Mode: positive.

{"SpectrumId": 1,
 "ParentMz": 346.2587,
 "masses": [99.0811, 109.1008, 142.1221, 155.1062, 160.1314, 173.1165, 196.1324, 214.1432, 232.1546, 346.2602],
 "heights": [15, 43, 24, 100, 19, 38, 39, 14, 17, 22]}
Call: Likely formula C18H35NO5 ([M+H]+, ion C18H36NO5+). Estimated probability 0.82. Retention 4.1 min.
Fragment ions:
  109.1008 C8H13+
  142.1221 C8H16NO+
  155.1062 C9H15O2+
  173.1165 C9H17O3+
  214.1432 C11H20NO3+
  346.2602 C18H36NO5+ (precursor)

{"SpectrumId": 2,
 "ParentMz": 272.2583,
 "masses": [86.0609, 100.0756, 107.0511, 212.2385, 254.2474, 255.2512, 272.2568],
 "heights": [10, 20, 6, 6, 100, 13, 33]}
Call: Likely formula C16H33NO2 ([M+H]+, ion C16H34NO2+). Estimated probability 0.81. Retention 5.4 min.
Structure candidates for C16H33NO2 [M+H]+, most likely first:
  0.11 CCCCCCCCCCCCN1CCOC(O)C1 (in silico)
  0.89 not listed
Fragment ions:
  100.0756 C5H10NO+
  254.2474 C16H32NO+ (H2O lost)
  272.2568 C16H34NO2+ (precursor)

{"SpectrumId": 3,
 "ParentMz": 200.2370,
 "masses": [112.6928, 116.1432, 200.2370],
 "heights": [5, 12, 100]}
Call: Composition C13H30N+; not identified further. This scan alone may not settle the call. Estimated probability 0.96. Retention 4.8 min.
Fragment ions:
  116.1432 C7H18N+ (C6H12 lost)
  200.2370 C13H30N+ (precursor)

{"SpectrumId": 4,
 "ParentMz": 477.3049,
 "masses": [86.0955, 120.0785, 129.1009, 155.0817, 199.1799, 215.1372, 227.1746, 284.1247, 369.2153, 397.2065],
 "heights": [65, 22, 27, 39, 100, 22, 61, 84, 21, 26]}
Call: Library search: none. No confident formula. Low-mass fragments fit 86.0955 C5H12N+. Often a marker: 86.0955 (leucine or isoleucine immonium); isomers are possible. Retention 3.6 min.

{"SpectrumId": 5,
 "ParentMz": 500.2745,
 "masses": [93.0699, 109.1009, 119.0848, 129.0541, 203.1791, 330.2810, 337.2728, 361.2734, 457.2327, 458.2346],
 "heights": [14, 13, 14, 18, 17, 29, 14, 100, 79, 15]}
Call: Best ion formula, uncertain: C27H38N3O6+. This scan alone may not settle the call. Estimated probability 0.71. Retention 6.2 min.
Fragment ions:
  93.0699 C7H9+
  109.1009 C8H13+
  119.0848 C9H11+
  129.0541 C6H9O3+
  203.1791 C15H23+
  457.2327 C25H33N2O6+ (C2H5N lost)

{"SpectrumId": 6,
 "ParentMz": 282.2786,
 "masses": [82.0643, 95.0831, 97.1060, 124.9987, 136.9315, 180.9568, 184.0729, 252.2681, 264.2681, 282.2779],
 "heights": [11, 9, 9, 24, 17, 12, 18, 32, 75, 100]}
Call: Likely formula C18H35NO ([M+H]+, ion C18H36NO+). Estimated probability 0.86. Retention 6.1 min.
Fragment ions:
  82.0643 C5H8N+
  252.2681 C17H34N+ (CH2O lost)
  264.2681 C18H34N+ (H2O lost)
  282.2779 C18H36NO+ (precursor)

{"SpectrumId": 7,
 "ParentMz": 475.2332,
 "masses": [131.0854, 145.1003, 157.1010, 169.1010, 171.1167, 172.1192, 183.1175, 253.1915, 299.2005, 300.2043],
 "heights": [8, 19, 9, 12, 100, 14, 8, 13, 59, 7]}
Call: Likely formula C26H34O8 ([M+H]+, ion C26H35O8+). Estimated probability 0.88. Retention 4.7 min.
Fragment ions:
  131.0854 C10H11+
  145.1003 C11H13+
  157.1010 C12H13+
  169.1010 C13H13+
  171.1167 C13H15+
  299.2005 C20H27O2+

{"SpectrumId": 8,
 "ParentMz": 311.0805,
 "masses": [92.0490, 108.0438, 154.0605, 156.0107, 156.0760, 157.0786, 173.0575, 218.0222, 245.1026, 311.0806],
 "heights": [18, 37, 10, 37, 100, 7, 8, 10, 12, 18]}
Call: Likely Sulfadimethoxine, COc1cc(NS(=O)(=O)c2ccc(N)cc2)nc(OC)n1 (C12H14N4O4S, [M+H]+). Likely class: Benzene and substituted derivatives. Estimated probability 0.79. Retention 3.9 min.
Structure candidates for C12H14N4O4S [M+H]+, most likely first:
  0.79 Sulfadimethoxine, COc1cc(NS(=O)(=O)c2ccc(N)cc2)nc(OC)n1
  0.09 sulphamoprine, COc1cc(OC)nc(NS(=O)(=O)c2ccc(N)cc2)n1
  0.05 Sulfadoxine, COc1ncnc(NS(=O)(=O)c2ccc(N)cc2)c1OC
  0.07 not listed
Fragment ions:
  92.0490 C6H6N+ (piece *c1ccc(N)cc1)
  108.0438 C6H6NO+
  154.0605 C6H8N3O2+ (piece *Nc1cc(OC)nc(OC)n1)
  156.0107 C6H6NO2S+ (piece *S(=O)(=O)c1ccc(N)cc1)
  156.0760 C6H10N3O2+ (piece *Nc1cc(OC)nc(OC)n1)
  218.0222 C6H8N3O4S+ (piece *S(=O)(=O)Nc1cc(OC)nc(OC)n1)
  245.1026 C12H13N4O2+ (H2O2S lost)
  311.0806 C12H15N4O4S+ (precursor)

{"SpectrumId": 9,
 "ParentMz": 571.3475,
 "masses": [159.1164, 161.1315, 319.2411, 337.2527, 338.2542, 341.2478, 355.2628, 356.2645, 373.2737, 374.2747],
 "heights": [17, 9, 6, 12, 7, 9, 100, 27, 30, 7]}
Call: Composition C30H51O10+; not identified further. This scan alone may not settle the call. Much of the strong signal is not assigned to this ion. Retention 4.5 min.

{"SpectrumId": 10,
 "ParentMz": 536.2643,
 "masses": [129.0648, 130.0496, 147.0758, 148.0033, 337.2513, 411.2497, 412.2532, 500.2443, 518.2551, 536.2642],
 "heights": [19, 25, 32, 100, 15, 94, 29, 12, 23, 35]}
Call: Tentatively CC(CCC(=O)NCCS(=O)(=O)O)C1CCC2C3C(O)CC4CC(O)CCC4(C)C3CC(=O)C12C or a related isomer (C26H43NO7S, [M+Na]+). Likely class: Steroids and steroid derivatives. Estimated probability 0.52. Retention 4.1 min.
Fragment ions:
  130.0496 C5H8NO3+
  411.2497 C24H36NaO4+
  536.2642 C26H43NNaO7S+ (precursor)

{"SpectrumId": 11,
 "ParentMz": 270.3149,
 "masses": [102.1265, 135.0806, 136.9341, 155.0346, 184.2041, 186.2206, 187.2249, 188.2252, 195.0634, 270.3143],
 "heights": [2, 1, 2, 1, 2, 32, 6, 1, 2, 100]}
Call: Composition C18H40N+; not identified further. Likely class: Organonitrogen compounds. This scan alone may not settle the call. Estimated probability 0.98. Retention 6.2 min.
Fragment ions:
  102.1265 C6H16N+
  186.2206 C12H28N+ (C6H12 lost)
  270.3143 C18H40N+ (precursor)

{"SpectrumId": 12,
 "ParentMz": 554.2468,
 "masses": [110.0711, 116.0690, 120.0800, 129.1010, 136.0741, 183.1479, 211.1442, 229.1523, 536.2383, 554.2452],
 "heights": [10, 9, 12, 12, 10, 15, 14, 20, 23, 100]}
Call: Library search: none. No confident formula. Low-mass fragments fit 120.0800 C8H10N+, 110.0711 C5H8N3+. Often a marker: 120.0800 (phenylalanine immonium), 110.0711 (histidine immonium); isomers are possible. Retention 4.0 min.

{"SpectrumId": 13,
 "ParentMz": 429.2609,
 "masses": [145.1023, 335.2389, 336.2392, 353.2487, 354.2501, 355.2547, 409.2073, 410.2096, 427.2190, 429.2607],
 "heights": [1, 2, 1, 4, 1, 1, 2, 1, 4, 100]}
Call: Composition C24H38NaO5+; not identified further. This scan alone may not settle the call. Retention 4.9 min.

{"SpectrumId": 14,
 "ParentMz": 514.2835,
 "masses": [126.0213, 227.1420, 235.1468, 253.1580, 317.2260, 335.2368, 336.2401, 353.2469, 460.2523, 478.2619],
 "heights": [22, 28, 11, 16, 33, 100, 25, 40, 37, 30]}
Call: Likely 7-oxo-taurodeoxycholate, CC(CCC(=O)NCCS(=O)(=O)O)C1CCC2C3C(=O)CC4CC(O)CCC4(C)C3CC(O)C12C (C26H43NO7S, [M+H]+). Estimated probability 0.70. Retention 4.1 min.
Structure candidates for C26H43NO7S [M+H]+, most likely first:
  0.70 7-oxo-taurodeoxycholate, CC(CCC(=O)NCCS(=O)(=O)O)C1CCC2C3C(=O)CC4CC(O)CCC4(C)C3CC(O)C12C
  0.30 not listed
Fragment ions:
  126.0213 C2H8NO3S+
  227.1420 C16H19O+
  235.1468 C18H19+
  253.1580 C18H21O+
  317.2260 C24H29+
  335.2368 C24H31O+
  353.2469 C24H33O2+
  478.2619 C26H40NO5S+ (2 H2O lost)

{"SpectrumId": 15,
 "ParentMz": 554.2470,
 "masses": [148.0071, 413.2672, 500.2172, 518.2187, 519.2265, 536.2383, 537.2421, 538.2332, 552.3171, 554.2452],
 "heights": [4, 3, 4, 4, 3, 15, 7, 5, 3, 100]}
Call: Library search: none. No confident formula. Retention 4.4 min.

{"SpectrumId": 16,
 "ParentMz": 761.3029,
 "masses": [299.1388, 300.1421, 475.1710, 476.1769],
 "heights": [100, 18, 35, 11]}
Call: Tentatively Bilirubin glucuronide, C=CC1=C(C)C(=Cc2[nH]c(Cc3[nH]c(C=C4NC(=O)C(C)=C4C=C)c(C)c3CCC(=O)O)c(CCC(=O)OC3OC(C(=O)O)C(O)C(O)C3O)c2C)NC1=O or a related isomer (C39H44N4O12, [M+H]+). Estimated probability 0.53. Retention 5.6 min.
Structure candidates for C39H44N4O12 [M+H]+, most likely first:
  0.23 Bilirubin glucuronide, C=CC1=C(C)C(=Cc2[nH]c(Cc3[nH]c(C=C4NC(=O)C(C)=C4C=C)c(C)c3CCC(=O)O)c(CCC(=O)OC3OC(C(=O)O)C(O)C(O)C3O)c2C)NC1=O
  0.21 mono(glucosyluronic acid)bilirubin, C=CC1=C(C)C(=Cc2[nH]c(Cc3[nH]c(C=C4NC(=O)C(C)=C4C=C)c(C)c3CCC(=O)OC3OC(C(=O)O)C(O)C(O)C3O)c(CCC(=O)O)c2C)NC1=O
  0.03 C=CC1=C(C)C(=Cc2[nH]c(Cc3[nH]c(C=C4NC(=O)C(C)=C4C=C)c(C)c3CCC(=O)O)c(CCC(=O)OC3C(O)C(O)OC(C(=O)O)C3O)c2C)NC1=O
  0.03 C=CC1=C(C)C(=Cc2[nH]c(Cc3[nH]c(C=C4NC(=O)C(C)=C4C=C)c(C)c3CCC(=O)O)c(CCC(=O)OC3C(O)OC(C(=O)O)C(O)C3O)c2C)NC1=O
  0.50 not listed
Fragment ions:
  299.1388 C17H19N2O3+
  475.1710 C23H27N2O9+

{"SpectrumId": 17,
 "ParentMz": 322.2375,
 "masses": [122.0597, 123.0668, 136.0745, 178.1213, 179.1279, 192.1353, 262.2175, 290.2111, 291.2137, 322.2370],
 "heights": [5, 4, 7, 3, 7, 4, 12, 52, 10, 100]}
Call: Likely formula C19H31NO3 ([M+H]+, ion C19H32NO3+). This scan alone may not settle the call. Estimated probability 0.92. Retention 4.8 min.
Fragment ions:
  122.0597 C7H8NO+
  136.0745 C8H10NO+
  178.1213 C11H16NO+
  290.2111 C18H28NO2+ (CH4O lost)
  322.2370 C19H32NO3+ (precursor)

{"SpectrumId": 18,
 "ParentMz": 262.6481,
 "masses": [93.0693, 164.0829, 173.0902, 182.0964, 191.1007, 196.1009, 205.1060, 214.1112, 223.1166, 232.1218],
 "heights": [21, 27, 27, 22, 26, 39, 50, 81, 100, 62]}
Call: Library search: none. No confident formula. Retention 4.9 min.

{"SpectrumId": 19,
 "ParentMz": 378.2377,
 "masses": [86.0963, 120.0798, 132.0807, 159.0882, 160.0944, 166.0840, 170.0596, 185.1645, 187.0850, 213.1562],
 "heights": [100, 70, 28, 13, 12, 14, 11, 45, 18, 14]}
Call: Likely formula C20H31N3O4 ([M+H]+, ion C20H32N3O4+). This scan alone may not settle the call. Estimated probability 0.77. Retention 3.5 min.
Structure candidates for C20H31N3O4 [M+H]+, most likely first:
  0.19 Leu-Val-Phe, CC(C)CC(N)C(=O)NC(C(=O)NC(Cc1ccccc1)C(=O)O)C(C)C
  0.06 Ile-Val-Phe, CCC(C)C(N)C(=O)NC(C(=O)NC(Cc1ccccc1)C(=O)O)C(C)C
  0.05 Val-Leu-Phe, CC(C)CC(NC(=O)C(N)C(C)C)C(=O)NC(Cc1ccccc1)C(=O)O
  0.04 Val-Ile-Phe, CCC(C)C(NC(=O)C(N)C(C)C)C(=O)NC(Cc1ccccc1)C(=O)O
  0.04 Leu-Phe-Val, CC(C)CC(N)C(=O)NC(Cc1ccccc1)C(=O)NC(C(=O)O)C(C)C
  0.62 not listed
Fragment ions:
  86.0963 C5H12N+
  120.0798 C8H10N+
  132.0807 C9H10N+
  170.0596 C11H8NO+
  185.1645 C10H21N2O+
  187.0850 C11H11N2O+

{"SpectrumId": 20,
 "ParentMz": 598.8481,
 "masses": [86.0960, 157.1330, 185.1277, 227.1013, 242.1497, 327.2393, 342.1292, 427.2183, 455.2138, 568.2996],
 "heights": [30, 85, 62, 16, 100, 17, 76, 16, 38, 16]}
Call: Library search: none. No confident formula. Low-mass fragments fit 157.1330 C8H17N2O+, 86.0960 C5H12N+. Often a marker: 86.0960 (leucine or isoleucine immonium); isomers are possible. Retention 3.6 min.

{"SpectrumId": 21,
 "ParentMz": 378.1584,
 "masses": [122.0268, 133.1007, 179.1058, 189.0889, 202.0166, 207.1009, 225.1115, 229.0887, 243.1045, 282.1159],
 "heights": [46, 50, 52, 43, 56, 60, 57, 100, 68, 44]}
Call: Likely formula C16H27NO7S ([M+H]+, ion C16H28NO7S+). Likely class: Carboxylic acids and derivatives. Estimated probability 0.90. Retention 3.7 min.
Fragment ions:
  122.0268 C3H8NO2S+
  133.1007 C10H13+
  179.1058 C11H15O2+
  202.0166 C7H8NO4S+
  207.1009 C12H15O3+
  225.1115 C12H17O4+
  229.0887 C11H17O3S+
  243.1045 C12H19O3S+
  282.1159 C14H20NO3S+ (C2H8O4 lost)

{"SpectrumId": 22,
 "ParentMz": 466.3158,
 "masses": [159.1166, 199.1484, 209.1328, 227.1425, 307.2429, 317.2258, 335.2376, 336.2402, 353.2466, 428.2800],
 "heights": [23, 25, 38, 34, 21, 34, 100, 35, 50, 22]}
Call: Composition C26H44NO6+; not identified further. This scan alone may not settle the call. Retention 4.5 min.

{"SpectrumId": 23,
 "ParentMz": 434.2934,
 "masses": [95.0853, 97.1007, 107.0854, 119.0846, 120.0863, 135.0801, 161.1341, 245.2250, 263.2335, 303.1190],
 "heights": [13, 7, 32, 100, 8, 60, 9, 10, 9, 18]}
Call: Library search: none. No confident formula. Low-mass fragments fit 135.0801 C9H11O+, 119.0846 C9H11+, 107.0854 C8H11+, 97.1007 C7H13+, 95.0853 C7H11+. Retention 5.8 min.

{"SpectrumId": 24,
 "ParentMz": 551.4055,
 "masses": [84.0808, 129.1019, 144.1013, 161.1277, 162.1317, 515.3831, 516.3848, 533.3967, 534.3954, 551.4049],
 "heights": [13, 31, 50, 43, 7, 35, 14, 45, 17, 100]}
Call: Likely formula C31H54N2O6 ([M+H]+, ion C31H55N2O6+). Likely class: Steroids and steroid derivatives. Estimated probability 0.89. Retention 4.2 min.
Fragment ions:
  84.0808 C5H10N+
  129.1019 C6H13N2O+
  144.1013 C7H14NO2+
  161.1277 C7H17N2O2+
  515.3831 C31H51N2O4+ (2 H2O lost)
  551.4049 C31H55N2O6+ (precursor)

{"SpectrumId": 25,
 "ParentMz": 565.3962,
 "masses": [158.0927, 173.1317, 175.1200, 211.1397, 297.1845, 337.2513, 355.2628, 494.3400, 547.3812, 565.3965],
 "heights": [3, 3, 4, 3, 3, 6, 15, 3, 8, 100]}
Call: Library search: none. No confident formula. Low-mass fragments fit 173.1317 C13H17+. Retention 4.4 min.

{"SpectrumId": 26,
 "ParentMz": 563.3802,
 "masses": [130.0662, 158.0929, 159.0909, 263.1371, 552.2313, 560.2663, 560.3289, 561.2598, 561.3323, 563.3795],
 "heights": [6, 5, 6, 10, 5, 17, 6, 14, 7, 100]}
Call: Composition C30H51N4O6+; not identified further. This scan alone may not settle the call. Retention 4.1 min.

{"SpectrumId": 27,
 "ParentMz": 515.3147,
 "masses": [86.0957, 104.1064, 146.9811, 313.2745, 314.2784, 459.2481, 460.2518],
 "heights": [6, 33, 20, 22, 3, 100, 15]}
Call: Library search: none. No confident formula. Low-mass fragments fit 104.1064 C5H14NO+, 86.0957 C5H12N+. Often a marker: 104.1064 (choline); isomers are possible. Retention 6.5 min.

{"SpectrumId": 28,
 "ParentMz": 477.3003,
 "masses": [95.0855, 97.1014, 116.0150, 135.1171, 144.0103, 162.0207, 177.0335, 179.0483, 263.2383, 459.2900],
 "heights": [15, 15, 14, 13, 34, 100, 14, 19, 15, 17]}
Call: Likely formula C23H44N2O6S ([M+H]+, ion C23H45N2O6S+). Likely class: Carboxylic acids and derivatives. Estimated probability 0.88. Retention 5.1 min.
Structure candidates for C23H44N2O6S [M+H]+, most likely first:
  0.14 CCCCCCCCC(O)C(CCCCCCCC(=O)O)SCC(N)C(=O)NCC(=O)O (in silico)
  0.86 not listed
Fragment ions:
  95.0855 C7H11+
  97.1014 C7H13+
  116.0150 C4H6NOS+
  135.1171 C10H15+
  144.0103 C5H6NO2S+
  162.0207 C5H8NO3S+

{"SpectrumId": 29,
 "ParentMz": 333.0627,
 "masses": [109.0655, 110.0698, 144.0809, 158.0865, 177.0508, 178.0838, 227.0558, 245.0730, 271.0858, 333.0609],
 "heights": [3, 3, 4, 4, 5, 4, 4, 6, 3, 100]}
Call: Best ion formula, uncertain: C12H14N4NaO4S+. This scan alone may not settle the call. Retention 3.9 min.

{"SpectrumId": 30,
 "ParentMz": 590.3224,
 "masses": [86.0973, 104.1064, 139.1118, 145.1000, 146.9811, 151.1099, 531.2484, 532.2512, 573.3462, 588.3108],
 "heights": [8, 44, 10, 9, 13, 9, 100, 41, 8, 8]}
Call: Likely the lipid LPC 22:6 (C30H50NO7P, [M+Na]+). Estimated probability 0.76. Retention 6.3 min.
Fragment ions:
  104.1064 C5H14NO+
  139.1118 C9H15O+
  145.1000 C11H13+
  146.9811 C2H5NaO4P+
  531.2484 C27H41NaO7P+ (C3H9N lost)

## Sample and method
Sample origin: Mus musculus
Acquired on: maXis
Preparation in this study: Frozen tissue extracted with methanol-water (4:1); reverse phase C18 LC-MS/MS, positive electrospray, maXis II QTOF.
Material: small intestine
Medium: protein restricted
Extract: methanol-water (4:1)
Method: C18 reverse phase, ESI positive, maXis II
Latitude and longitude as deposited: 32.88 N, 117.23 W
Sex: female
Treatment: gavage of labeled Tyr-CA
Dataset: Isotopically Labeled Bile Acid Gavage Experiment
